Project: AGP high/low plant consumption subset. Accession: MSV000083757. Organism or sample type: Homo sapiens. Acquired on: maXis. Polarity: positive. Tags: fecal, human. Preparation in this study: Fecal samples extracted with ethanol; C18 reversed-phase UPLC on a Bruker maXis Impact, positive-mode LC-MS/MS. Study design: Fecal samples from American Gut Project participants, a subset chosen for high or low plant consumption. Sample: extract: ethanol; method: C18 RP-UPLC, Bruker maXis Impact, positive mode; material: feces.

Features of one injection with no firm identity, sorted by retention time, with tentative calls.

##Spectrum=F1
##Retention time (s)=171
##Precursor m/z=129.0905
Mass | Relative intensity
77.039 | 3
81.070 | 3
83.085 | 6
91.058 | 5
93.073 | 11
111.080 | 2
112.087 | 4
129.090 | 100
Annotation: Tentative composition C7H13O2+. The call may need more than this one scan.

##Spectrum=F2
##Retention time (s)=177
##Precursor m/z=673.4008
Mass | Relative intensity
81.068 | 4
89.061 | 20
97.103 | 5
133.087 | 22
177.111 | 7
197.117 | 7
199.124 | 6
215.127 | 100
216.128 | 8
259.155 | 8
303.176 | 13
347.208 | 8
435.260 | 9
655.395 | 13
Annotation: Likely formula C31H60O15 ([M+H]+, ion C31H61O15+). A better scan would help confirm this. Confidence 0.86.
Peak assignments: 435.260: C21H39O9+; 215.127: C11H19O4+; 197.117: C11H17O3+; 177.111: C8H17O4+
Chance of each structure for C31H60O15 [M+H]+: O=C(O)CCCCCCCC(=O)OCCOCCOCCOCCOCCOCCOCCOCCOCCOCCOCCO (in silico) 0.14; not listed 0.86

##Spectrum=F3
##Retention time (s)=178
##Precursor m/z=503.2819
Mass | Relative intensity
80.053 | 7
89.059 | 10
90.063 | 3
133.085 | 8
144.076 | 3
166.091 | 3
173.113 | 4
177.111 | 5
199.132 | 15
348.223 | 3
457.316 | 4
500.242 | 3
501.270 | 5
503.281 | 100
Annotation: By mass alone: 144.076 C5H10N3O2+, 89.059 C4H9O2+.
